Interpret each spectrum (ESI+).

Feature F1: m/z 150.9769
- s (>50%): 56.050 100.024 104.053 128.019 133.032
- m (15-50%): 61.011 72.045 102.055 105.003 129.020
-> No formula scored well. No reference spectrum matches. Observed at 21 s.

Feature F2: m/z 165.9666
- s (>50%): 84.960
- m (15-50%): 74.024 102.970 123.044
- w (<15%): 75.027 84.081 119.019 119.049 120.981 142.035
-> No formula scored well. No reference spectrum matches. Observed at 22 s.

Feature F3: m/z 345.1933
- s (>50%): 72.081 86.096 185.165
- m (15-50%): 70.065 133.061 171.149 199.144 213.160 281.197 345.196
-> Low-mass fragments fit 86.096 C5H12N+, 72.081 C4H10N+, 70.065 C4H8N+. Candidate ion formulas, none certain: C16H30N2O4P+ (score 0.14, explains 90%); C18H25N4O3+ (score 0.10, explains 90%). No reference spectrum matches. Observed at 32 s.

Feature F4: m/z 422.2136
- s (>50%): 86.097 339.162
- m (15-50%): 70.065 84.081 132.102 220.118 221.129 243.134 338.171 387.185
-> Best ion formula, uncertain: C17H32N3O9+. Another ion of the same compound would help confirm this. Estimated probability 0.60. Observed at 42 s.
Peak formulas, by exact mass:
- 70.065 = C4H8N+
- 84.081 = C5H10N+
- 86.097 = C5H12N+
- 132.102 = C6H14NO2+
- 220.118 = C9H18NO5+
- 221.129 = C12H17N2O2+
- 243.134 = C11H19N2O4+
- 338.171 = C16H24N3O5+ (CH8O4 lost)

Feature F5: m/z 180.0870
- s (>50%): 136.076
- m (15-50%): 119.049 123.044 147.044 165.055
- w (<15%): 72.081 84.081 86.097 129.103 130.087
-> Best ion formula, uncertain: C6H14NO5+. A better scan would help confirm this. Some main peaks are unassigned, so the spectrum may be mixed. Observed at 47 s.

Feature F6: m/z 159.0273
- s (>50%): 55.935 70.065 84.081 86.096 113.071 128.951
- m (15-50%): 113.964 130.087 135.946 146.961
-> Best ion formula, uncertain: C5H4N4NaO+. Another ion of the same compound would help confirm this. Some main peaks are unassigned, so the spectrum may be mixed. Observed at 50 s.

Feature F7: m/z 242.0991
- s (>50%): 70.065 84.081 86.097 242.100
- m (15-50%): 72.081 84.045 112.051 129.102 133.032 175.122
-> [M+Na]+ of C9H17NO5; best candidate, uncertain: pantothenic acid, CC(C)(CO)C(O)C(=O)NCCC(=O)O. Estimated probability 0.62. Observed at 54 s.
Peak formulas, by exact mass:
- 70.065 = C4H8N+
- 72.081 = C4H10N+
- 84.045 = C4H6NO+
- 84.081 = C5H10N+
- 86.097 = C5H12N+
- 242.100 = precursor
Ranked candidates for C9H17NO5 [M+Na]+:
- 0.62 pantothenic acid, CC(C)(CO)C(O)C(=O)NCCC(=O)O
- 0.38 other

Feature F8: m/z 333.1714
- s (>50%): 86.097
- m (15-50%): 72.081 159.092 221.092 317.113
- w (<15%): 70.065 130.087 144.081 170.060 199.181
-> Low-mass fragments fit 144.081 C10H10N+, 86.097 C5H12N+, 72.081 C4H10N+, 70.065 C4H8N+. No formula scored well. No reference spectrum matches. Observed at 63 s.

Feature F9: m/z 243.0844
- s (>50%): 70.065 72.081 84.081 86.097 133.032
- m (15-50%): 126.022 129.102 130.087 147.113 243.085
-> Composition C10H12N4NaO2+; not identified further. Another ion of the same compound would help confirm this. Observed at 66 s.

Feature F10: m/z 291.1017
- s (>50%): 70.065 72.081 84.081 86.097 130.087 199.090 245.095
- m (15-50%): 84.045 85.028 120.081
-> Best ion formula, uncertain: C11H19N2O5S+. Estimated probability 0.52. Observed at 80 s.
Peak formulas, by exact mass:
- 70.065 = C4H8N+
- 72.081 = C4H10N+
- 84.045 = C4H6NO+
- 84.081 = C5H10N+
- 85.028 = C4H5O2+
- 86.097 = C5H12N+
- 120.081 = C8H10N+
- 130.087 = C6H12NO2+
- 199.090 = C9H15N2OS+ (C2H4O4 lost)
- 245.095 = C10H17N2O3S+ (CH2O2 lost)

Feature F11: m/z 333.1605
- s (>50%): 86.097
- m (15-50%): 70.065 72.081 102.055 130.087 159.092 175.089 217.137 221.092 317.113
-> Low-mass fragments fit 159.092 C10H11N2+, 102.055 C4H8NO2+, 86.097 C5H12N+, 72.081 C4H10N+, 70.065 C4H8N+. No formula scored well. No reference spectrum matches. Observed at 80 s.

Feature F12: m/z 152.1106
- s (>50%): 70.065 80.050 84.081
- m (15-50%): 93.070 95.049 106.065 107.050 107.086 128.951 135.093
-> No formula scored well. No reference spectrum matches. Observed at 86 s.

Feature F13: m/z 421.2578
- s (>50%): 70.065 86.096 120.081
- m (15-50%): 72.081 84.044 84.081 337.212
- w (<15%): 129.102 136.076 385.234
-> Low-mass fragments fit 120.081 C8H10N+, 86.096 C5H12N+, 84.081 C5H10N+, 84.044 C4H6NO+, 72.081 C4H10N+, 70.065 C4H8N+. No formula scored well. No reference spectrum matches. Observed at 157 s.

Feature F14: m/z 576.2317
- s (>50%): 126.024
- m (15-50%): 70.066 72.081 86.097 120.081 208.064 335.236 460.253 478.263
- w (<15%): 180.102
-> Low-mass fragments fit 120.081 C8H10N+, 86.097 C5H12N+, 72.081 C4H10N+, 70.066 C4H8N+. No formula scored well. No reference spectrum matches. Observed at 178 s.

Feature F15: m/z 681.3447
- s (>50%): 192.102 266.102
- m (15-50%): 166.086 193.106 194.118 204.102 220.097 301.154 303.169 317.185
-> No formula scored well. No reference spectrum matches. Observed at 224 s.

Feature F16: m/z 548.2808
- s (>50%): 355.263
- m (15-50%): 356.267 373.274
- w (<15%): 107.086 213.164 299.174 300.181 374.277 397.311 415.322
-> Low-mass fragments fit 107.086 C8H11+. No formula scored well. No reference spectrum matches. Observed at 228 s.

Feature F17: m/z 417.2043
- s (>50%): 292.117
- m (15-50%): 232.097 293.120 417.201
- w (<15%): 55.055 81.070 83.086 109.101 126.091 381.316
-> Low-mass fragments fit 109.101 C8H13+, 83.086 C6H11+, 81.070 C6H9+, 55.055 C4H7+. No formula scored well. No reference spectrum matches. Observed at 230 s.

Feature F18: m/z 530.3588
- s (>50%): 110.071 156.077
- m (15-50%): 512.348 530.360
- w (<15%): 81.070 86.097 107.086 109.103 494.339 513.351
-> [M+H]+ of C30H47N3O5; a weak lead is His-CDCA, CC(CCC(=O)NC(Cc1cnc[nH]1)C(=O)O)C1CCC2C3C(O)CC4CC(O)CCC4(C)C3CCC12C or something close to it. Likely class: Steroids and steroid derivatives. Estimated probability 0.56. Observed at 234 s.
Peak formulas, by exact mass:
- 81.070 = C6H9+
- 86.097 = C5H12N+
- 107.086 = C8H11+
- 110.071 = C5H8N3+
- 156.077 = C6H10N3O2+
- 494.339 = C30H44N3O3+ (2 H2O lost)
- 512.348 = C30H46N3O4+ (H2O lost)
- 530.360 = precursor

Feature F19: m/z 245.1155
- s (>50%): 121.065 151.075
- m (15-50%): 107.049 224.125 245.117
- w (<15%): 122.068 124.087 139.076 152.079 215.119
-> Likely Batatasin IV, COc1cc(O)cc(CCc2ccccc2O)c1 or a close isomer (C15H16O3, [M+H]+). Likely class: Stilbenes. Estimated probability 0.84. Observed at 238 s.
Peak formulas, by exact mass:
- 107.049 = C7H7O+
- 121.065 = C8H9O+
- 139.076 = C8H11O2+
- 151.075 = C9H11O2+ (C6H6O lost)
- 245.117 = precursor
Ranked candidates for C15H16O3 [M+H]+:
- 0.41 Batatasin IV, COc1cc(O)cc(CCc2ccccc2O)c1
- 0.23 COc1cc(O)cc(CCc2ccc(O)cc2)c1
- 0.09 batatasin III, COc1cc(O)cc(CCc2cccc(O)c2)c1
- 0.27 other

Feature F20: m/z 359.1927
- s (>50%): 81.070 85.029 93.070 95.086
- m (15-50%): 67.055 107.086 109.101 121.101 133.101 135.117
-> Low-mass fragments fit 135.117 C10H15+, 133.101 C10H13+, 121.101 C9H13+, 109.101 C8H13+, 107.086 C8H11+, 95.086 C7H11+, 93.070 C7H9+, 85.029 C4H5O2+, 81.070 C6H9+, 67.055 C5H7+. Candidate ion formulas, none certain: C15H27N4O6+ (score 0.08, explains 92%). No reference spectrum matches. Observed at 244 s.

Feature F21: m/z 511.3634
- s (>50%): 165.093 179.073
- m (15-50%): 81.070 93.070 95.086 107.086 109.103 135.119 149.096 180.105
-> Low-mass fragments fit 107.086 C8H11+, 95.086 C7H11+, 93.070 C7H9+, 81.070 C6H9+. No formula scored well. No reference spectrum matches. Observed at 272 s.

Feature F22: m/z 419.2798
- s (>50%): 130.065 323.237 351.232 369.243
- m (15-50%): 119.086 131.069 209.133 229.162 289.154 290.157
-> Ion C25H39O5+, likely [M+H]+ of C25H38O5; structure open. Likely class: Steroids and steroid derivatives. Estimated probability 0.90. Observed at 279 s.
Peak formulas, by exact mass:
- 119.086 = C9H11+
- 209.133 = C16H17+
- 323.237 = C23H31O+ (C2H8O4 lost)
- 351.232 = C24H31O2+ (CH8O3 lost)
- 369.243 = C24H33O3+ (CH6O2 lost)
Ranked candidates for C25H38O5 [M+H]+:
- 0.16 COC(=O)CCC(C)C1CCC2C3C(=O)CC4CC(O)CCC4(C)C3CC(=O)C12C (in silico)
- 0.04 COC(=O)CCC(C)C1CCC2C3C(=O)C(O)C4CC(=O)CCC4(C)C3CCC12C
- 0.80 other

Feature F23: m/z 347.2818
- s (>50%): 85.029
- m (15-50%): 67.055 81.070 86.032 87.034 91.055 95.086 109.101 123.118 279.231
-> Ion C19H39O5+, likely [M+H]+ of C19H38O5; structure open. A better scan would help confirm this. Estimated probability 0.76. Observed at 282 s.
Peak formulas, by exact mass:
- 67.055 = C5H7+
- 81.070 = C6H9+
- 85.029 = C4H5O2+
- 91.055 = C7H7+
- 95.086 = C7H11+
- 109.101 = C8H13+
- 279.231 = C18H31O2+ (CH8O3 lost)

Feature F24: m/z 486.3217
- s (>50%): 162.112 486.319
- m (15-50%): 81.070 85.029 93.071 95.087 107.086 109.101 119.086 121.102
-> Best ion formula, uncertain: C22H49NO8P+. Another ion of the same compound would help confirm this. Estimated probability 0.64. Observed at 284 s.
Peak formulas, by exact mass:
- 81.070 = C6H9+
- 85.029 = C4H5O2+
- 93.071 = C7H9+
- 95.087 = C7H11+
- 107.086 = C8H11+
- 109.101 = C8H13+
- 119.086 = C9H11+
- 121.102 = C9H13+
- 162.112 = C7H16NO3+
- 486.319 = precursor

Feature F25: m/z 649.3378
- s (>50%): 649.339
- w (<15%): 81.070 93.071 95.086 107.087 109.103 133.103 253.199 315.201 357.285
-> Low-mass fragments fit 107.087 C8H11+, 95.086 C7H11+, 93.071 C7H9+, 81.070 C6H9+. No formula scored well. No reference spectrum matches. Observed at 300 s.

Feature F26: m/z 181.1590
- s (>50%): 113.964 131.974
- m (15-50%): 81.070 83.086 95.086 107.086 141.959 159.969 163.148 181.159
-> Composition C12H21O+; not identified further. Observed at 313 s.

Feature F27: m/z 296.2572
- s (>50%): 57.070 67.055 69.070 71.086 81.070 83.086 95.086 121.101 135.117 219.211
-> Best ion formula, uncertain: C18H34NO2+. A better scan would help confirm this. Estimated probability 0.78. Observed at 316 s.
Peak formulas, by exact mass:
- 57.070 = C4H9+
- 67.055 = C5H7+
- 69.070 = C5H9+
- 71.086 = C5H11+
- 81.070 = C6H9+
- 83.086 = C6H11+
- 95.086 = C7H11+
- 121.101 = C9H13+
- 135.117 = C10H15+
- 219.211 = C16H27+ (C2H7NO2 lost)

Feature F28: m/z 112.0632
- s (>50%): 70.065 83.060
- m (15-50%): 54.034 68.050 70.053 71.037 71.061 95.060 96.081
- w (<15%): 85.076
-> Losses from the precursor: C2H2O to 70.053. Low-mass fragments fit 95.060 C5H7N2+, 83.060 C4H7N2+, 71.061 C3H7N2+, 70.065 C4H8N+, 68.050 C4H6N+, 54.034 C3H4N+. No formula scored well. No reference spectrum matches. Observed at 354 s.

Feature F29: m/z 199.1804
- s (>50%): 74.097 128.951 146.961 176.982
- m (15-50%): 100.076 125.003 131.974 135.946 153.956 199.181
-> Ion C11H23N2O+, likely [M+H]+ of C11H22N2O; structure open. Some main peaks are unassigned, so the spectrum may be mixed. Observed at 540 s.

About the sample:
Source: Mus musculus
Instrument: Q-Exactive
Preparation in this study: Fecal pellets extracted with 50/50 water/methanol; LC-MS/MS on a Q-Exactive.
Setting: On counter
Medium: high-fat diet
Latitude and longitude as deposited: 32.84 N, 117.26 W
Treatment: room air control
Extract: 50/50 water/methanol
Dose: 8 weeks
Cage: 4
Genotype: LDLR knockout
Material: feces
Time: collection 17
Study: Mouse Fecal Metabolites
Repository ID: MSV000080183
